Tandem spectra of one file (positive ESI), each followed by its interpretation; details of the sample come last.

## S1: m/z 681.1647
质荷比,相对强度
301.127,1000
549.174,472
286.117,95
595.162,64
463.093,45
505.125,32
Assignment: Ranked ion formulas (unconfirmed): C24H34N4O17P+ 0.15. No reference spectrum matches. Retention 50.4 min. Energy setting: 35.

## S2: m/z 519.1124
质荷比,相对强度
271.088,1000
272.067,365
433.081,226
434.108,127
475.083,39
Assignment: Best ion formula, uncertain: C24H23O13+. This scan alone may not settle the call. Some main peaks are unassigned, so the spectrum may be mixed. Retention 50.3 min. Energy setting: 35.

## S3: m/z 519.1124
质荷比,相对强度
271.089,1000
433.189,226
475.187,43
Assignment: Best ion formula, uncertain: C24H23O13+. This scan alone may not settle the call. Some main peaks are unassigned, so the spectrum may be mixed. Retention 50.2 min. Energy setting: 35.

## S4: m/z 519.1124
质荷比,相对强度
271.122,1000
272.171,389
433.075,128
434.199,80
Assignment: Best ion formula, uncertain: C24H23O13+. This scan alone may not settle the call. Some main peaks are unassigned, so the spectrum may be mixed. Retention 50.4 min. Energy setting: 35.

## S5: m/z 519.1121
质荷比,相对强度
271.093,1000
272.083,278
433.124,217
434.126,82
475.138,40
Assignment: Best ion formula, uncertain: C24H23O13+. This scan alone may not settle the call. Some main peaks are unassigned, so the spectrum may be mixed. Retention 50.2 min. Energy setting: 35.

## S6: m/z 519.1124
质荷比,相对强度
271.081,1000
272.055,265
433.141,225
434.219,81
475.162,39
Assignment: Best ion formula, uncertain: C24H23O13+. This scan alone may not settle the call. Confidence 0.78. Retention 50.3 min. Energy setting: 35.
Ranked candidates: O=C(O)CC(=O)OCC1OC(Oc2cc(O)c3c(=O)cc(-c4ccc(O)cc4)oc3c2)C(O)C(O)C1O as [M+H]+, p=0.13; Malonylgenistin, O=C(O)CC(=O)OCC1OC(Oc2cc(O)c3c(=O)c(-c4ccc(O)cc4)coc3c2)C(O)C(O)C1O as [M+H]+, p=0.07; Pelargonidin 3-O-(6-O-malonyl-glucoside), O=C(O)CC(=O)OCC1OC(Oc2cc3c(O)cc(O)cc3[o+]c2-c2ccc(O)cc2)C(O)C(O)C1O as [M]+, p=0.07; none of these, p=0.73

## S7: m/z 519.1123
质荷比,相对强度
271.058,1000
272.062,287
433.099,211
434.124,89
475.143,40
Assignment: Best ion formula, uncertain: C24H23O13+. This scan alone may not settle the call. Retention 50.2 min. Energy setting: 35.

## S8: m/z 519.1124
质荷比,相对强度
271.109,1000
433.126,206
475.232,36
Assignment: Best ion formula, uncertain: C24H23O13+. This scan alone may not settle the call. Retention 50.3 min. Energy setting: 35.

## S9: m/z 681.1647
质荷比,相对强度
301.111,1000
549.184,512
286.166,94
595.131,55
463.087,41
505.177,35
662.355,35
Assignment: Ranked ion formulas (unconfirmed): C22H39N2O18P2+ 0.08. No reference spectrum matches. Retention 50.3 min. Energy setting: 35.

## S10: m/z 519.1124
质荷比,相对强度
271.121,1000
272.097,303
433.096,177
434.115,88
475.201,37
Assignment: Best ion formula, uncertain: C24H23O13+. This scan alone may not settle the call. Some main peaks are unassigned, so the spectrum may be mixed. Retention 50.3 min. Energy setting: 35.

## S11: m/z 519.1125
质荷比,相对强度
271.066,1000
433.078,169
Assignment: Best ion formula, uncertain: C24H23O13+. This scan alone may not settle the call. Confidence 0.78. Retention 50.3 min. Energy setting: 35.
Ranked candidates: O=C(O)CC(=O)OCC1OC(Oc2cc(O)c3c(=O)cc(-c4ccc(O)cc4)oc3c2)C(O)C(O)C1O as [M+H]+, p=0.13; Malonylgenistin, O=C(O)CC(=O)OCC1OC(Oc2cc(O)c3c(=O)c(-c4ccc(O)cc4)coc3c2)C(O)C(O)C1O as [M+H]+, p=0.07; Pelargonidin 3-O-(6-O-malonyl-glucoside), O=C(O)CC(=O)OCC1OC(Oc2cc3c(O)cc(O)cc3[o+]c2-c2ccc(O)cc2)C(O)C(O)C1O as [M]+, p=0.07; none of these, p=0.73

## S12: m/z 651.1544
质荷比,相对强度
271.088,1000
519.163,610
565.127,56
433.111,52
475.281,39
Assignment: Ranked ion formulas (unconfirmed): C23H32N4O16P+ 0.28. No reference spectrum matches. Retention 50.3 min. Energy setting: 35.

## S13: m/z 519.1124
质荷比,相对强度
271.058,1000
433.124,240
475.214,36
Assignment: Best ion formula, uncertain: C24H23O13+. This scan alone may not settle the call. Retention 50.2 min. Energy setting: 35.

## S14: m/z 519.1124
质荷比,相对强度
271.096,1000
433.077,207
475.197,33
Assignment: Best ion formula, uncertain: C24H23O13+. This scan alone may not settle the call. Confidence 0.78. Retention 50.3 min. Energy setting: 35.
Ranked candidates: O=C(O)CC(=O)OCC1OC(Oc2cc(O)c3c(=O)cc(-c4ccc(O)cc4)oc3c2)C(O)C(O)C1O as [M+H]+, p=0.13; Malonylgenistin, O=C(O)CC(=O)OCC1OC(Oc2cc(O)c3c(=O)c(-c4ccc(O)cc4)coc3c2)C(O)C(O)C1O as [M+H]+, p=0.07; Pelargonidin 3-O-(6-O-malonyl-glucoside), O=C(O)CC(=O)OCC1OC(Oc2cc3c(O)cc(O)cc3[o+]c2-c2ccc(O)cc2)C(O)C(O)C1O as [M]+, p=0.07; none of these, p=0.73

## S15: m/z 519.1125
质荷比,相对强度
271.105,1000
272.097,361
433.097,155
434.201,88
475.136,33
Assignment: Best ion formula, uncertain: C24H23O13+. This scan alone may not settle the call. Retention 50.3 min. Energy setting: 35.

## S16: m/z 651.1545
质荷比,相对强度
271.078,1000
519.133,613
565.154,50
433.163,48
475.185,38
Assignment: Ranked ion formulas (unconfirmed): C23H32N4O16P+ 0.14. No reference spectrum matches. Retention 50.3 min. Energy setting: 35.

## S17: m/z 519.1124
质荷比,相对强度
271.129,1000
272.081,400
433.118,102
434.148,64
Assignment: Best ion formula, uncertain: C24H23O13+. This scan alone may not settle the call. Some main peaks are unassigned, so the spectrum may be mixed. Retention 50.4 min. Energy setting: 35.

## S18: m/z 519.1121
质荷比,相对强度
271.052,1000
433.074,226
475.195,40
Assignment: Best ion formula, uncertain: C24H23O13+. This scan alone may not settle the call. Retention 50.2 min. Energy setting: 35.

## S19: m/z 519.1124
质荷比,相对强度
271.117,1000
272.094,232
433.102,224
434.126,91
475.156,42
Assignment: Best ion formula, uncertain: C24H23O13+. This scan alone may not settle the call. Retention 50.2 min. Energy setting: 35.

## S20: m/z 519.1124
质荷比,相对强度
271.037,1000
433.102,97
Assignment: Best ion formula, uncertain: C24H23O13+. This scan alone may not settle the call. Retention 50.4 min. Energy setting: 35.

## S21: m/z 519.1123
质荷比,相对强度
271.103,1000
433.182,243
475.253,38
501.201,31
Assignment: Best ion formula, uncertain: C24H23O13+. This scan alone may not settle the call. Retention 50.2 min. Energy setting: 35.

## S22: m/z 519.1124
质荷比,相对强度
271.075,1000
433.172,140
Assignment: Best ion formula, uncertain: C24H23O13+. This scan alone may not settle the call. Confidence 0.78. Retention 50.3 min. Energy setting: 35.
Ranked candidates: O=C(O)CC(=O)OCC1OC(Oc2cc(O)c3c(=O)cc(-c4ccc(O)cc4)oc3c2)C(O)C(O)C1O as [M+H]+, p=0.13; Malonylgenistin, O=C(O)CC(=O)OCC1OC(Oc2cc(O)c3c(=O)c(-c4ccc(O)cc4)coc3c2)C(O)C(O)C1O as [M+H]+, p=0.07; Pelargonidin 3-O-(6-O-malonyl-glucoside), O=C(O)CC(=O)OCC1OC(Oc2cc3c(O)cc(O)cc3[o+]c2-c2ccc(O)cc2)C(O)C(O)C1O as [M]+, p=0.07; none of these, p=0.73

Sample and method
Listed for the study as a whole: Petroselinum crispum, blank sample
Mass spectrometer: LTQ-FT (Thermo Fisher Scientific)
Run details: cultivar: Paramount; organism: Petroselinum crispum; treatment: cultivation shelf grown, 34S labeled; tissue: shoot
Study: LC-MS analysis of parsley
Accession: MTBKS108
